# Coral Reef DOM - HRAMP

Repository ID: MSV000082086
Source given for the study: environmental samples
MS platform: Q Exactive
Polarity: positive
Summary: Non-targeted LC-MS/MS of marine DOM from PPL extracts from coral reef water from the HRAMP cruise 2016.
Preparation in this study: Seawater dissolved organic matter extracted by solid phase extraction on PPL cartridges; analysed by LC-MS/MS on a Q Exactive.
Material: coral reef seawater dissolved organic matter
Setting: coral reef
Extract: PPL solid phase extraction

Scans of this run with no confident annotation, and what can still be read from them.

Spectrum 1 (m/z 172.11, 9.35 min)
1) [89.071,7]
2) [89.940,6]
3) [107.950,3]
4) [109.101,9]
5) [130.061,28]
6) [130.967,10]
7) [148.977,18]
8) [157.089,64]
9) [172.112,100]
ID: Low-mass fragments fit 109.101 C8H13+.

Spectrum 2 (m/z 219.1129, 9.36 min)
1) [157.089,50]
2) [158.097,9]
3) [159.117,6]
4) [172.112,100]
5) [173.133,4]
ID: Low-mass fragments fit 172.112 C12H14N+, 158.097 C11H12N+.

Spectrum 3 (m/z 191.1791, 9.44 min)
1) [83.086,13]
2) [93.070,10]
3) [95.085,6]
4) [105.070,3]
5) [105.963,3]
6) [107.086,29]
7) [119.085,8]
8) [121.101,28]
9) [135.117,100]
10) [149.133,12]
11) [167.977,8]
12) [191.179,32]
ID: Low-mass fragments fit 149.133 C11H17+, 135.117 C10H15+, 121.101 C9H13+, 119.085 C9H11+, 107.086 C8H11+, 95.085 C7H11+, 93.070 C7H9+, 83.086 C6H11+.

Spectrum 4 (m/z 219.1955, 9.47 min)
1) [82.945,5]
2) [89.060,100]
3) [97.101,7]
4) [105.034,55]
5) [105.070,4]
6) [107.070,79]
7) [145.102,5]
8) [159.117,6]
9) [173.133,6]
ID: Low-mass fragments fit 107.070 C4H11O3+, 89.060 C4H9O2+. Possible markers: 89.060 (polyethylene glycol unit).

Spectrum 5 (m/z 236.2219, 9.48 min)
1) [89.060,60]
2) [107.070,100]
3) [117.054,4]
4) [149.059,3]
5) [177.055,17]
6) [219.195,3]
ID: Low-mass fragments fit 107.070 C4H11O3+.

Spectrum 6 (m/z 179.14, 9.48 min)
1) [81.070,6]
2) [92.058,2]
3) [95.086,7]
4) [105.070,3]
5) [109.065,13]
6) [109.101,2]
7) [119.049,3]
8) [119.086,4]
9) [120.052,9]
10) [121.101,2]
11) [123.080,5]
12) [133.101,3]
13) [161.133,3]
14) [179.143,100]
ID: Low-mass fragments fit 133.101 C10H13+, 121.101 C9H13+, 119.086 C9H11+, 109.101 C8H13+, 105.070 C8H9+.

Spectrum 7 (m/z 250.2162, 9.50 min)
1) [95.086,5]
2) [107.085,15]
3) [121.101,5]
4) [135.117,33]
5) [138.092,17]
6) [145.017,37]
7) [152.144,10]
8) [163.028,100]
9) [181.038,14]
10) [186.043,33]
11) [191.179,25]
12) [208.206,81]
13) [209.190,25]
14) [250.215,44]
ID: Low-mass fragments fit 152.144 C10H18N+, 138.092 C8H12NO+, 135.117 C10H15+, 121.101 C9H13+, 107.085 C8H11+, 95.086 C7H11+.

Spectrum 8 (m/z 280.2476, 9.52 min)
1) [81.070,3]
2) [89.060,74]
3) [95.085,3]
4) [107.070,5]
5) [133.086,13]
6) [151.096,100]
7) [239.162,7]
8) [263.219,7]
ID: Low-mass fragments fit 151.096 C6H15O4+.

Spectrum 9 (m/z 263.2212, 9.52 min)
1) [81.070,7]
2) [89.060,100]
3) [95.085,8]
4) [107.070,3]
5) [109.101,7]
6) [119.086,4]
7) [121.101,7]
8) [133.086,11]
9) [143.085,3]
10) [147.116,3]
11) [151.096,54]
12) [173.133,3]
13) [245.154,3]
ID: Low-mass fragments fit 133.086 C6H13O3+, 89.060 C4H9O2+. Possible markers: 89.060 (polyethylene glycol unit).

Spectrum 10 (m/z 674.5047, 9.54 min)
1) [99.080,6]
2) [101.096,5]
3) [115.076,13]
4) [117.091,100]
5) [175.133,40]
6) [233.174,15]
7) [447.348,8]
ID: Low-mass fragments fit 117.091 C6H13O2+, 115.076 C6H11O2+, 99.080 C6H11O+.

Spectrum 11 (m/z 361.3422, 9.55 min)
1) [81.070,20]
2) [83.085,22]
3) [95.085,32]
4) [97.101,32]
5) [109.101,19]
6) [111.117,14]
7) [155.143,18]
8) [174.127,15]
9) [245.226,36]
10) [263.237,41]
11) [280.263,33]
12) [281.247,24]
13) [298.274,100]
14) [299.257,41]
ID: Low-mass fragments fit 155.143 C10H19O+, 111.117 C8H15+, 109.101 C8H13+, 97.101 C7H13+, 95.085 C7H11+, 83.085 C6H11+, 81.070 C6H9+.

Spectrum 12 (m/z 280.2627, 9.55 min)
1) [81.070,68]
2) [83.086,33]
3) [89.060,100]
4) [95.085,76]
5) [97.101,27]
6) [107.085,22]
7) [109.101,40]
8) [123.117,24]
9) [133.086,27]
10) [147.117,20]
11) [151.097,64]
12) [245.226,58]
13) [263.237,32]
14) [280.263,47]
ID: Low-mass fragments fit 123.117 C9H15+, 109.101 C8H13+, 107.085 C8H11+, 97.101 C7H13+, 95.085 C7H11+, 83.086 C6H11+, 81.070 C6H9+.

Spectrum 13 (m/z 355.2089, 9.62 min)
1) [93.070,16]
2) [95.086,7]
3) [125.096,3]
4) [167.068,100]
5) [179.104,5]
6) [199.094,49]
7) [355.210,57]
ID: Low-mass fragments fit 95.086 C7H11+, 93.070 C7H9+.

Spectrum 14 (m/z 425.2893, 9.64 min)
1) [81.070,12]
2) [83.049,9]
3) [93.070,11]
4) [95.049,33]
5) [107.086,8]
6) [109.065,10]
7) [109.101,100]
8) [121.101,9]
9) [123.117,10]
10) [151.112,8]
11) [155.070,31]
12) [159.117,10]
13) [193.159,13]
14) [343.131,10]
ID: Low-mass fragments fit 159.117 C12H15+, 155.070 C8H11O3+, 151.112 C10H15O+, 123.117 C9H15+, 121.101 C9H13+, 109.101 C8H13+, 109.065 C7H9O+, 107.086 C8H11+, 95.049 C6H7O+, 93.070 C7H9+, 83.049 C5H7O+, 81.070 C6H9+.

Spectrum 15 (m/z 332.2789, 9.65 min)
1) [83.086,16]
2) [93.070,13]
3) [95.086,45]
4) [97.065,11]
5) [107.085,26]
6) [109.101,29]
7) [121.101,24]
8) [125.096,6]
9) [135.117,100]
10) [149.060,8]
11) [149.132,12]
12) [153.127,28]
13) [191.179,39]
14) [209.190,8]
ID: Low-mass fragments fit 125.096 C8H13O+, 121.101 C9H13+, 109.101 C8H13+, 107.085 C8H11+, 97.065 C6H9O+, 95.086 C7H11+, 93.070 C7H9+, 83.086 C6H11+. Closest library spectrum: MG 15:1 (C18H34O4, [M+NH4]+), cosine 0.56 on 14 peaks; too weak to name it.
